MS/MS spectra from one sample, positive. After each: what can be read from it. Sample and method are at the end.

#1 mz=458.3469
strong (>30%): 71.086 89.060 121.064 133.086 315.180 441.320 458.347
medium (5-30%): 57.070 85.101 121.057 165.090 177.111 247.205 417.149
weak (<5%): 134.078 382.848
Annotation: [M+NH4]+ of C25H44O6; a weak lead is CCCCCCC(C)(C)c1ccc(OCCOCCOCCOCCOCCO)cc1 or something close to it. RT = 581 s.
Structure candidates for C25H44O6 [M+NH4]+, most likely first: CCCCCCC(C)(C)c1ccc(OCCOCCOCCOCCOCCO)cc1, p=0.40; CCCCCCCCCc1ccc(OCCOCCOCCOCCOCCO)cc1, p=0.12; CCC(C)CCC(CC)c1ccc(OCCOCCOCCOCCOCCO)cc1, p=0.03; something else, p=0.45
Fragment ions: 57.070 = C4H9+; 71.086 = C5H11+; 85.101 = C6H13+; 121.064 = C8H9O+; 165.090 = C10H13O2+; 247.205 = C17H27O+; 315.180 = C16H27O6+; 441.320 = C25H45O6+ (NH3 lost); 458.347 = C25H48NO6+ precursor

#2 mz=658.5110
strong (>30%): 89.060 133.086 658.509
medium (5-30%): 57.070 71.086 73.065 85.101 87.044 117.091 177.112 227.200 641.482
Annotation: [M+NH4]+ of C33H68O11; a weak lead is C13-Alcohol-10-ethoxylate, CCCCCCCCCCCCCOCCOCCOCCOCCOCCOCCOCCOCCOCCOCCO or something close to it. RT = 598 s.
Structure candidates for C33H68O11 [M+NH4]+, most likely first: C13-Alcohol-10-ethoxylate, CCCCCCCCCCCCCOCCOCCOCCOCCOCCOCCOCCOCCOCCOCCO, p=0.38; CC(C)CCCCCCCCCCOCCOCCOCCOCCOCCOCCOCCOCCOCCOCCO, p=0.04; something else, p=0.58
Fragment ions: 57.070 = C4H9+; 71.086 = C5H11+; 73.065 = C4H9O+; 85.101 = C6H13+; 87.044 = C4H7O2+; 89.060 = C4H9O2+; 117.091 = C6H13O2+; 227.200 = C14H27O2+; 641.482 = C33H69O11+ (NH3 lost); 658.509 = C33H72NO11+ precursor

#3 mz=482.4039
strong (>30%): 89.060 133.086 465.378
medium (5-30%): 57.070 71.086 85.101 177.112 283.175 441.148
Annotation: Ion formula probably C25H56NO7+. The call may need more than this one scan. RT = 603 s.
Structure candidates for C25H52O7 [M+NH4]+, most likely first: CCCCCCCCCCCCCOCCOCCOCCOCCOCCOCCO, p=0.24; something else, p=0.76
Fragment ions: 57.070 = C4H9+; 71.086 = C5H11+; 85.101 = C6H13+; 283.175 = C12H27O7+; 465.378 = C25H53O7+ (NH3 lost)

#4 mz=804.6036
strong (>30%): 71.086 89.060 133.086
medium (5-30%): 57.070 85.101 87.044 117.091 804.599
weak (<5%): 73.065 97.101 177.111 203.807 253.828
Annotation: [M+NH4]+ of C40H82O14; a weak lead is CCCCCCCCCCCCCCOCCOCCOCCOCCOCCOCCOCCOCCOCCOCCOCCOCCOCCO or something close to it. RT = 608 s.
Structure candidates for C40H82O14 [M+NH4]+, most likely first: CCCCCCCCCCCCCCOCCOCCOCCOCCOCCOCCOCCOCCOCCOCCOCCOCCOCCO, p=0.51; something else, p=0.49
Fragment ions: 57.070 = C4H9+; 71.086 = C5H11+; 73.065 = C4H9O+; 85.101 = C6H13+; 87.044 = C4H7O2+; 89.060 = C4H9O2+; 97.101 = C7H13+; 117.091 = C6H13O2+; 804.599 = C40H86NO14+ precursor

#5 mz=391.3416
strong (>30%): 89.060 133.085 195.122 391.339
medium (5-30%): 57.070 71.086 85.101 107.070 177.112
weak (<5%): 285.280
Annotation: [M+H]+ of C22H46O5; a weak lead is 2-[2-[2-(2-tetradecoxyethoxy)ethoxy]ethoxy]ethanol, CCCCCCCCCCCCCCOCCOCCOCCOCCO or something close to it. RT = 619 s.
Structure candidates for C22H46O5 [M+H]+, most likely first: 2-[2-[2-(2-tetradecoxyethoxy)ethoxy]ethoxy]ethanol, CCCCCCCCCCCCCCOCCOCCOCCOCCO, p=0.65; something else, p=0.35
Fragment ions: 57.070 = C4H9+; 71.086 = C5H11+; 85.101 = C6H13+; 107.070 = C4H11O3+; 195.122 = C8H19O5+; 391.339 = C22H47O5+ precursor

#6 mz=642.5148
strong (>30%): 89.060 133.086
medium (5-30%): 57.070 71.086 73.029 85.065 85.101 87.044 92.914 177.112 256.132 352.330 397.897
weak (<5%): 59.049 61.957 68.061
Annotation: [M+NH4]+ of C33H68O10; a weak lead is CCCCCCCCCCCCCCCOCCOCCOCCOCCOCCOCCOCCOCCOCCO or something close to it. RT = 626 s.
Structure candidates for C33H68O10 [M+NH4]+, most likely first: CCCCCCCCCCCCCCCOCCOCCOCCOCCOCCOCCOCCOCCOCCO, p=0.57; something else, p=0.43
Fragment ions: 57.070 = C4H9+; 59.049 = C3H7O+; 71.086 = C5H11+; 73.029 = C3H5O2+; 85.065 = C5H9O+; 85.101 = C6H13+; 87.044 = C4H7O2+; 89.060 = C4H9O2+

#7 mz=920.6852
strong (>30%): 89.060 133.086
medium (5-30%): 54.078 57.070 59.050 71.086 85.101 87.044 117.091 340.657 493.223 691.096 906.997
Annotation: Likely CCCCCCCCCCCCCCCCOCCOCCOCCOCCOCCOCCOCCOCCOCCOCCOCCOCCOCCOCCOCCO or a close isomer (C46H94O16, [M+NH4]+). RT = 632 s.
Structure candidates for C46H94O16 [M+NH4]+, most likely first: CCCCCCCCCCCCCCCCOCCOCCOCCOCCOCCOCCOCCOCCOCCOCCOCCOCCOCCOCCOCCO, p=0.70; something else, p=0.30
Fragment ions: 57.070 = C4H9+; 59.050 = C3H7O+; 71.086 = C5H11+; 85.101 = C6H13+; 87.044 = C4H7O2+; 89.060 = C4H9O2+; 117.091 = C6H13O2+

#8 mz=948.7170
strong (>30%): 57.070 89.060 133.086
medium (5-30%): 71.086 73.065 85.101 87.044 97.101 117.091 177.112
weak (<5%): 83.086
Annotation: Ion C48H102NO16+, likely [M+NH4]+ of C48H98O16; structure open. RT = 653 s.
Structure candidates for C48H98O16 [M+NH4]+, most likely first: CCCCCCCCCCCCCCCCCCOCCOCCOCCOCCOCCOCCOCCOCCOCCOCCOCCOCCOCCOCCOCCO, p=0.48; something else, p=0.52
Fragment ions: 57.070 = C4H9+; 71.086 = C5H11+; 73.065 = C4H9O+; 83.086 = C6H11+; 85.101 = C6H13+; 87.044 = C4H7O2+; 89.060 = C4H9O2+; 97.101 = C7H13+; 117.091 = C6H13O2+

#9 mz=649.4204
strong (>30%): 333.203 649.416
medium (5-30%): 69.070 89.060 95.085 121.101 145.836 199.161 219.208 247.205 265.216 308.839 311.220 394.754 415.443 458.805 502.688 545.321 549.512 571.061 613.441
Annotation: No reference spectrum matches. No confident formula. By mass alone: 121.101 C9H13+, 95.085 C7H11+, 89.060 C4H9O2+, 69.070 C5H9+. Often a marker: 89.060 (polyethylene glycol unit); isomers are possible. RT = 654 s

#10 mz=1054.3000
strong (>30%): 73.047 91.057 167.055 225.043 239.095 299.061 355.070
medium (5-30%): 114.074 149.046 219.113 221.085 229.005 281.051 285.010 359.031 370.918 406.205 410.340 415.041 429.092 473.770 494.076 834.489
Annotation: Likely siloxane background ion. RT = 657 s

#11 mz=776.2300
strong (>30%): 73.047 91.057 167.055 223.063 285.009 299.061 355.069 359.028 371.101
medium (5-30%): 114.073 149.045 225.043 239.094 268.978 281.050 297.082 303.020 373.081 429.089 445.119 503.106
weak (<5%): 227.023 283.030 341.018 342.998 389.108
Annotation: Likely siloxane background ion. RT = 665 s

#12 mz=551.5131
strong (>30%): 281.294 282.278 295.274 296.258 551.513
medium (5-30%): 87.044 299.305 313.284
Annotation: Ion formula probably C34H67N2O3+. RT = 668 s.
Fragment ions: 87.044 = C4H7O2+; 281.294 = C18H37N2+; 282.278 = C18H36NO+; 295.274 = C18H35N2O+; 296.258 = C18H34NO2+; 299.305 = C18H39N2O+; 313.284 = C18H37N2O2+; 551.513 = C34H67N2O3+ precursor

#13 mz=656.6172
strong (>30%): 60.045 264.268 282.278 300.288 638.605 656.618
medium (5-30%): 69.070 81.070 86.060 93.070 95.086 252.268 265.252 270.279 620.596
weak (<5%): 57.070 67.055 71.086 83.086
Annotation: Tentatively the lipid Cer 40:0;O4 (C40H81NO5, [M+H]+). RT = 694 s.
Fragment ions: 57.070 = C4H9+; 60.045 = C2H6NO+; 67.055 = C5H7+; 69.070 = C5H9+; 71.086 = C5H11+; 81.070 = C6H9+; 83.086 = C6H11+; 86.060 = C4H8NO+; 93.070 = C7H9+; 95.086 = C7H11+; 252.268 = C17H34N+; 264.268 = C18H34N+; 265.252 = C18H33O+; 270.279 = C17H36NO+; 282.278 = C18H36NO+; 300.288 = C18H38NO2+; 620.596 = C40H78NO3+ (2 H2O lost); 656.618 = C40H82NO5+ precursor

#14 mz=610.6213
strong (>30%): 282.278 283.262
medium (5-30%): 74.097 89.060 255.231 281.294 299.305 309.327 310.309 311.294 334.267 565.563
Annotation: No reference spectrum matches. No confident formula. Precursor loses C2H7N to 565.563. By mass alone: 89.060 C4H9O2+, 74.097 C4H12N+. RT = 721 s

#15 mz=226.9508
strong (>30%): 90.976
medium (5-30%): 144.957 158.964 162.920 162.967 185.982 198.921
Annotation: Likely inorganic or metal-containing ion. RT = 765 s

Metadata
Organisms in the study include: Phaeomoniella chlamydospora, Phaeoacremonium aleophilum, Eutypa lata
MS platform: Q Exactive
Run details: material: fungal culture extract
Title: Fungal Siderophores
